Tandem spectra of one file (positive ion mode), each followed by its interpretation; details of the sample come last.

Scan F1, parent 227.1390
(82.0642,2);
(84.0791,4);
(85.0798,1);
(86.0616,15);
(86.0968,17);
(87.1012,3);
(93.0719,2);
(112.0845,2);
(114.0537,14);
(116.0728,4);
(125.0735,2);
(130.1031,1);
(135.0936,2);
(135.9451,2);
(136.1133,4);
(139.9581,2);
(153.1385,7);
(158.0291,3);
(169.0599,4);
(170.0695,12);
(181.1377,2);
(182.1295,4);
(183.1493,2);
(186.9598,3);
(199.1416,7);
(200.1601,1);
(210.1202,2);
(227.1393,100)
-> Composition C11H19N2O3+; not identified further. This scan alone may not settle the call. tR 1.7 min.

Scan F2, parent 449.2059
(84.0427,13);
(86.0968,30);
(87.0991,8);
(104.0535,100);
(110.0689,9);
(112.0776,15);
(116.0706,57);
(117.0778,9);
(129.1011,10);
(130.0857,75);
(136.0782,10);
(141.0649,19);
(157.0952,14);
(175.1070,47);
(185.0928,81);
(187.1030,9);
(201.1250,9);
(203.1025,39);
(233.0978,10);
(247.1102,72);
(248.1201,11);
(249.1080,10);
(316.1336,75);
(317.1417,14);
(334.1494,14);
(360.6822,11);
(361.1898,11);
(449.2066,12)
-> [M+H]+ of C18H32N4O7S; probably CSCCC(NC(=O)C(NC(=O)C(N)C(C)O)C(C)O)C(=O)N1CCCC1C(=O)O or a near isomer. Likely class: Carboxylic acids and derivatives. tR 1.5 min.
Peaks:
- 86.0968: C5H12N+
- 104.0535: C4H10NS+
- 116.0706: C5H10NO2+
- 129.1011: C6H13N2O+
- 130.0857: C6H12NO2+
- 136.0782: C5H14NOS+
- 141.0649: C6H9N2O2+
- 175.1070: C7H15N2O3+
- 185.0928: C8H13N2O3+
- 203.1025: C8H15N2O4+
- 233.0978: C14H17OS+
- 247.1102: C10H19N2O3S+
- 249.1080: C9H17N2O6+
- 361.1898: C15H29N4O4S+ (loss of C3H4O3)
- 449.2066: C18H33N4O7S+ precursor
Ranked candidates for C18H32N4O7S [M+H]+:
- CSCCC(NC(=O)C(NC(=O)C(N)C(C)O)C(C)O)C(=O)N1CCCC1C(=O)O: 76%
- none of these: 24%

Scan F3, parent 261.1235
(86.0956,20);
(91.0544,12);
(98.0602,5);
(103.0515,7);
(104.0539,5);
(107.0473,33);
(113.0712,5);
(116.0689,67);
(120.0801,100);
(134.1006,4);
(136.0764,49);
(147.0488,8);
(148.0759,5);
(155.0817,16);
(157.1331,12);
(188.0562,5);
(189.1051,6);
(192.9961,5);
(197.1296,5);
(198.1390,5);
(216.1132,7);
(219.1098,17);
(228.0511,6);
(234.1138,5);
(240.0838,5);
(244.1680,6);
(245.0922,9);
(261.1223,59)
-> [M+H]+ of C14H16N2O3; probably cyclo(tyrosyl-prolyl), O=C1NC(Cc2ccc(O)cc2)C(=O)N2CCCC12 or a near isomer. tR 1.6 min.
Peaks:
- 86.0956: C5H12N+
- 91.0544: C7H7+
- 98.0602: C5H8NO+
- 113.0712: C5H9N2O+
- 136.0764: C8H10NO+
- 148.0759: C9H10NO+
- 155.0817: C7H11N2O2+
- 245.0922: C13H13N2O3+ (loss of CH4)
- 261.1223: C14H17N2O3+ precursor
Ranked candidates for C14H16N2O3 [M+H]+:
- cyclo(tyrosyl-prolyl), O=C1NC(Cc2ccc(O)cc2)C(=O)N2CCCC12: 83%
- O=C1NC2CCCN(C2=O)C1Cc1ccc(O)cc1: 7%
- none of these: 10%

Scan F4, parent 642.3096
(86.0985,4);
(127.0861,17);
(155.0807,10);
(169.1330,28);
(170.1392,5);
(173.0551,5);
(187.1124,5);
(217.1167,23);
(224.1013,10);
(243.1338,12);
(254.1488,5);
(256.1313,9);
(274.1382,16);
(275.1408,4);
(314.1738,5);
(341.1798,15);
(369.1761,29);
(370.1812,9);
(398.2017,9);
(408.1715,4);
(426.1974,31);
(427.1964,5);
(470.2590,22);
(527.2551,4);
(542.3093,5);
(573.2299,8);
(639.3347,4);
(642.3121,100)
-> Ion C27H44N7O11+, likely [M+H]+ of C27H43N7O11; structure open. tR 1.7 min.
Peaks:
- 127.0861: C6H11N2O+
- 155.0807: C7H11N2O2+
- 169.1330: C9H17N2O+
- 173.0551: C6H9N2O4+
- 187.1124: C13H15O+
- 217.1167: C9H17N2O4+
- 224.1013: C10H14N3O3+
- 254.1488: C12H20N3O3+
- 408.1715: C14H26N5O9+
- 427.1964: C21H31O9+
- 642.3121: C27H44N7O11+ precursor

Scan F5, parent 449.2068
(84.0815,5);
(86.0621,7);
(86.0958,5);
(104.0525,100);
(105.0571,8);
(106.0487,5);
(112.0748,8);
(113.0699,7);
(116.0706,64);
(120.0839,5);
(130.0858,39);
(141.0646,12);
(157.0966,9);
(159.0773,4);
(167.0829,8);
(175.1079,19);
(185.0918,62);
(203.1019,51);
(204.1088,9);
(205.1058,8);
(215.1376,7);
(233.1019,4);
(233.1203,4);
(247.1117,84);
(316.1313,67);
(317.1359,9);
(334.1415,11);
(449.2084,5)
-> [M+H]+ of C18H32N4O7S; probably CSCCC(NC(=O)C(NC(=O)C(N)C(C)O)C(C)O)C(=O)N1CCCC1C(=O)O or a near isomer. Likely class: Carboxylic acids and derivatives. tR 1.5 min.
Peaks:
- 84.0815: C5H10N+
- 86.0958: C5H12N+
- 104.0525: C4H10NS+
- 106.0487: C3H8NO3+
- 112.0748: C6H10NO+
- 113.0699: C5H9N2O+
- 116.0706: C5H10NO2+
- 130.0858: C6H12NO2+
- 141.0646: C6H9N2O2+
- 157.0966: C7H13N2O2+
- 175.1079: C7H15N2O3+
- 185.0918: C8H13N2O3+
- 203.1019: C8H15N2O4+
- 215.1376: C10H19N2O3+
- 247.1117: C10H19N2O3S+
- 316.1313: C13H22N3O4S+
- 334.1415: C13H24N3O5S+
- 449.2084: C18H33N4O7S+ precursor
Ranked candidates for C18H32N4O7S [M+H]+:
- CSCCC(NC(=O)C(NC(=O)C(N)C(C)O)C(C)O)C(=O)N1CCCC1C(=O)O: 77%
- none of these: 23%

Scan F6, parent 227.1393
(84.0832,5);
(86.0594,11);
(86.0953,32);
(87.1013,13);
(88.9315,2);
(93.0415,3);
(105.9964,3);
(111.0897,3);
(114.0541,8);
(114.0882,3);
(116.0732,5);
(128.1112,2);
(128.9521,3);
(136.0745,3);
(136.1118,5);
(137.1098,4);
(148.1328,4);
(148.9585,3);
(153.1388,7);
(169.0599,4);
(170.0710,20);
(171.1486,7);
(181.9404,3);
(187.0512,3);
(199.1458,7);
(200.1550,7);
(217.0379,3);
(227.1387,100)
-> Composition C11H19N2O3+; not identified further. This scan alone may not settle the call. tR 1.6 min.

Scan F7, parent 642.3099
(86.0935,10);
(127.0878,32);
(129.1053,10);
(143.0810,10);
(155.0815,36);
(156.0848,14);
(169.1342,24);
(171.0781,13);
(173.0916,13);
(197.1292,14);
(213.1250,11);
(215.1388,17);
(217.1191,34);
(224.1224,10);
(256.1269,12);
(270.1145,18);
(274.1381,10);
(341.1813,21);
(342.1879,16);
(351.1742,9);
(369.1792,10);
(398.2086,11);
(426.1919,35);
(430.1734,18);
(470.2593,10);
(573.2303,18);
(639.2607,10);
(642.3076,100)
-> Ion C27H44N7O11+, likely [M+H]+ of C27H43N7O11; structure open. This scan alone may not settle the call. tR 1.7 min.
Peaks:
- 143.0810: C6H11N2O2+
- 155.0815: C7H11N2O2+
- 169.1342: C9H17N2O+
- 171.0781: C10H9N3+•
- 173.0916: C7H13N2O3+
- 197.1292: C10H17N2O2+
- 213.1250: C13H15N3+•
- 215.1388: C10H19N2O3+
- 224.1224: C7H18N3O5+
- 274.1381: C11H20N3O5+
- 369.1792: C21H25N2O4+
- 642.3076: C27H44N7O11+ precursor

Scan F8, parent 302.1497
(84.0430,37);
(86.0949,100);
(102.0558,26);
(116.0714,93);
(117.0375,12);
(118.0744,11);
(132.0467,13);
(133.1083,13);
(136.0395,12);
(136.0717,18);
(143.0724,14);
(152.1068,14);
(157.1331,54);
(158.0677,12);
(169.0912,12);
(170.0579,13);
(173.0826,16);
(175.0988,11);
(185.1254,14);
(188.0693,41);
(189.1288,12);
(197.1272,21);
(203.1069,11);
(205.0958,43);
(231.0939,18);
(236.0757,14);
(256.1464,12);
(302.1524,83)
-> Fragments with one fitting formula: 116.0714 C5H10NO2+, 102.0558 C4H8NO2+. tR 1.8 min.

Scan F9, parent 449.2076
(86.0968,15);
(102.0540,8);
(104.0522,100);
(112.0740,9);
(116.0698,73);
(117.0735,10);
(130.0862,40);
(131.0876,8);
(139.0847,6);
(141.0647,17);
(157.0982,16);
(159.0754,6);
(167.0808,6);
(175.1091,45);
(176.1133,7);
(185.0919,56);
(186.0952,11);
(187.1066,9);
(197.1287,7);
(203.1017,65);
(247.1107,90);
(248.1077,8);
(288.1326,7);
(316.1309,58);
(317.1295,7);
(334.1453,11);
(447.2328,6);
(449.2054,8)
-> [M+H]+ of C18H32N4O7S; probably CSCCC(NC(=O)C(NC(=O)C(N)C(C)O)C(C)O)C(=O)N1CCCC1C(=O)O or a near isomer. Likely class: Carboxylic acids and derivatives. tR 1.5 min.
Peaks:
- 86.0968: C5H12N+
- 102.0540: C4H8NO2+
- 104.0522: C4H10NS+
- 116.0698: C5H10NO2+
- 130.0862: C6H12NO2+
- 141.0647: C6H9N2O2+
- 159.0754: C6H11N2O3+
- 167.0808: C8H11N2O2+
- 175.1091: C10H13N3+•
- 185.0919: C8H13N2O3+
- 187.1066: C8H15N2O3+
- 197.1287: C10H17N2O2+
- 203.1017: C8H15N2O4+
- 247.1107: C10H19N2O3S+
- 288.1326: C15H18N3O3+
- 316.1309: C13H22N3O4S+
- 317.1295: C17H21N2O2S+
- 449.2054: C18H33N4O7S+ precursor
Ranked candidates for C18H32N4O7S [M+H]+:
- CSCCC(NC(=O)C(NC(=O)C(N)C(C)O)C(C)O)C(=O)N1CCCC1C(=O)O: 77%
- none of these: 23%

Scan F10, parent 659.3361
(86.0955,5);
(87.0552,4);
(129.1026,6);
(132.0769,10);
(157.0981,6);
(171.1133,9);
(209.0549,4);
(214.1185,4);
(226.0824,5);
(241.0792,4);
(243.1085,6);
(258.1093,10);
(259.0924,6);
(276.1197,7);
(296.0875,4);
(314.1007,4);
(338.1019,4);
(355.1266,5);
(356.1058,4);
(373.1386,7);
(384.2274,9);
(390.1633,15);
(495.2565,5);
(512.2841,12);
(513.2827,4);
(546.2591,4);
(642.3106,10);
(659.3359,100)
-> Ion C27H47N8O11+, likely [M+H]+ of C27H46N8O11; structure open. This scan alone may not settle the call. tR 1.6 min.
Peaks:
- 86.0955: C5H12N+
- 87.0552: C3H7N2O+
- 129.1026: C6H13N2O+
- 132.0769: C4H10N3O2+
- 171.1133: C8H15N2O2+
- 214.1185: C9H16N3O3+
- 373.1386: C8H21N8O9+
- 384.2274: C22H30N3O3+
- 546.2591: C22H38N6O10+•
- 642.3106: C27H44N7O11+ (loss of NH3)
- 659.3359: C27H47N8O11+ precursor

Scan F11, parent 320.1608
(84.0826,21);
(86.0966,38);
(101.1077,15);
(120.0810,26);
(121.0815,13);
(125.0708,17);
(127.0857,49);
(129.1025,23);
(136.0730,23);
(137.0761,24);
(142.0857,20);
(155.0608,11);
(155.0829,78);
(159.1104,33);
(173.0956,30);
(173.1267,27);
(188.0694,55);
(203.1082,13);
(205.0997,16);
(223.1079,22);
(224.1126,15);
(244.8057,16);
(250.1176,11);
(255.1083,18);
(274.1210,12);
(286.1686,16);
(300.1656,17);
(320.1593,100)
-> Ion C16H22N3O4+, likely [M+H]+ of C16H21N3O4; structure open. This scan alone may not settle the call. tR 1.8 min.
Peaks:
- 86.0966: C5H12N+
- 101.1077: C5H13N2+
- 125.0708: C6H9N2O+
- 127.0857: C6H11N2O+
- 129.1025: C6H13N2O+
- 142.0857: C7H12NO2+
- 155.0608: C10H7N2+
- 173.0956: C12H13O+
- 173.1267: C8H17N2O2+
- 188.0694: C11H10NO2+
- 223.1079: C11H15N2O3+ (loss of C5H7NO)
- 250.1176: C12H16N3O3+ (loss of C4H6O)
- 320.1593: C16H22N3O4+ precursor
Ranked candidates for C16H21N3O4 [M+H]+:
- Phe-Pro-Gly, NC(Cc1ccccc1)C(=O)N1CCCC1C(=O)NCC(=O)O: 10%
- none of these: 90%

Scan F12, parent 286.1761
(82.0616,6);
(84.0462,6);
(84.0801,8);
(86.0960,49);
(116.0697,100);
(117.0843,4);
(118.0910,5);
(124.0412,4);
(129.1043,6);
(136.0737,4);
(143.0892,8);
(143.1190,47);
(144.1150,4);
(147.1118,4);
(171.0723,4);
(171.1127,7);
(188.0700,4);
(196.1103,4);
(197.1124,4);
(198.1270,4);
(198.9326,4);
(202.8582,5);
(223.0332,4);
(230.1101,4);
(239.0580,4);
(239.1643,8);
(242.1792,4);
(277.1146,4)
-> Ion C13H24N3O4+, likely [M+H]+ of C13H23N3O4; structure open. This scan alone may not settle the call. tR 1.8 min.
Peaks:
- 84.0801: C5H10N+
- 86.0960: C5H12N+
- 116.0697: C5H10NO2+
- 171.1127: C8H15N2O2+
Ranked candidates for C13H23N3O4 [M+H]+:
- Ile-Gly-Pro, CCC(C)C(N)C(=O)NCC(=O)N1CCCC1C(=O)O: 11%
- Gly-Ile-Pro, CCC(C)C(NC(=O)CN)C(=O)N1CCCC1C(=O)O: 10%
- Gly-Leu-Pro, CC(C)CC(NC(=O)CN)C(=O)N1CCCC1C(=O)O: 8%
- Ala-Val-Pro, CC(N)C(=O)NC(C(=O)N1CCCC1C(=O)O)C(C)C: 6%
- CC(C)CC(N)C(=O)NCC(=O)N1CCCC1C(=O)O: 6%
- none of these: 59%

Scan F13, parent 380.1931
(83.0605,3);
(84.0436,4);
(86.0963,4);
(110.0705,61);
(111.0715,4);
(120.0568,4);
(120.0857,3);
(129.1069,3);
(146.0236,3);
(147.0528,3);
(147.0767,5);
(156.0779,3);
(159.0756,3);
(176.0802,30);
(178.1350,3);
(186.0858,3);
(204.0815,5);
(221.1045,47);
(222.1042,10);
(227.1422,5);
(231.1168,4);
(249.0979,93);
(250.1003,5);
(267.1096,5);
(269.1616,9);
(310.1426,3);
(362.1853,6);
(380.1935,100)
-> Ion formula probably C17H26N5O5+. tR 1.7 min.
Peaks:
- 84.0436: C4H6NO+
- 86.0963: C5H12N+
- 110.0705: C5H8N3+
- 147.0767: C5H11N2O3+
- 176.0802: C9H10N3O+
- 204.0815: C15H10N+
- 221.1045: C12H15NO3+•
- 249.0979: C11H13N4O3+
- 380.1935: C17H26N5O5+ precursor

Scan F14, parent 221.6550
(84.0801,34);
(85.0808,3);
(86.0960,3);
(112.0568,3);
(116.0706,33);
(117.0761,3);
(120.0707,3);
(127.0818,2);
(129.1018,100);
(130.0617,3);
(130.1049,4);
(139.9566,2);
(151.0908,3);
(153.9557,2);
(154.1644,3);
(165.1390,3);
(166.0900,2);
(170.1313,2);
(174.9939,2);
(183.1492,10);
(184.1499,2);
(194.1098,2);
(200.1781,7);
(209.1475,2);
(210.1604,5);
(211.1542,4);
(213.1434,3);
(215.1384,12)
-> Unassigned. tR 1.8 min.

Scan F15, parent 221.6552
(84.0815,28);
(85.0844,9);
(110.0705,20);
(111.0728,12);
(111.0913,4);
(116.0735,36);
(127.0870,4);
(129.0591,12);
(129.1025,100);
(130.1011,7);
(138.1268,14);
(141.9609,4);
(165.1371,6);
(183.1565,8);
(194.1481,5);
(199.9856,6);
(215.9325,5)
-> No annotation. tR 1.7 min.

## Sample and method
Organism listed for the study: Homo sapiens
Acquired on: maXis
Sample metadata: method: C18 reverse phase, positive ESI, maXis Impact HD; setting: aerobic; medium: brain heart infusion broth; extract: SPE, 100% methanol elution; material: culture supernatant
Data set: HMP cultures full set
Keywords: bacteria, cultures, gut
